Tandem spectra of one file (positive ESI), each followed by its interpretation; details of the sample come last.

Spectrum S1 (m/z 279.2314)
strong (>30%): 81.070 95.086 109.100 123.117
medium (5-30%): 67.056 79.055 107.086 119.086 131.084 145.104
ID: Likely the lipid FA 18:3 (C18H30O2, [M+H]+). RT = 7.7 min.
Peak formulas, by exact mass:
- 123.117 = C9H15+
- 119.086 = C9H11+
- 109.100 = C8H13+
- 107.086 = C8H11+
- 95.086 = C7H11+
- 81.070 = C6H9+

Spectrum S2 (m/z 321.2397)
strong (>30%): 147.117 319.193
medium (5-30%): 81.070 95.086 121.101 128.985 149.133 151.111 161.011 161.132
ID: Tentative composition C18H34NaO3+. The call may need more than this one scan. RT = 8.1 min.
Peak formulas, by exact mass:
- 161.132 = C12H17+
- 151.111 = C10H15O+
- 149.133 = C11H17+
- 121.101 = C9H13+
- 95.086 = C7H11+
- 81.070 = C6H9+

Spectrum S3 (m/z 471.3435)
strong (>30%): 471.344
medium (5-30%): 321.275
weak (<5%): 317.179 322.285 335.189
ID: Tentative composition C28H48NaO4+. RT = 7.7 min.
Possible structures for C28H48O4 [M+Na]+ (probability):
- Typhasterol, CC(C)C(C)C(O)C(O)C(C)C1CCC2C3CC(=O)C4CC(O)CCC4(C)C3CCC12C 0.31
- other 0.69
Peak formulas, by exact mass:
- 471.344 = C28H48NaO4+ precursor
- 321.275 = C19H38NaO2+

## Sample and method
Sample origin: Mus musculus
Instrument: impact
Run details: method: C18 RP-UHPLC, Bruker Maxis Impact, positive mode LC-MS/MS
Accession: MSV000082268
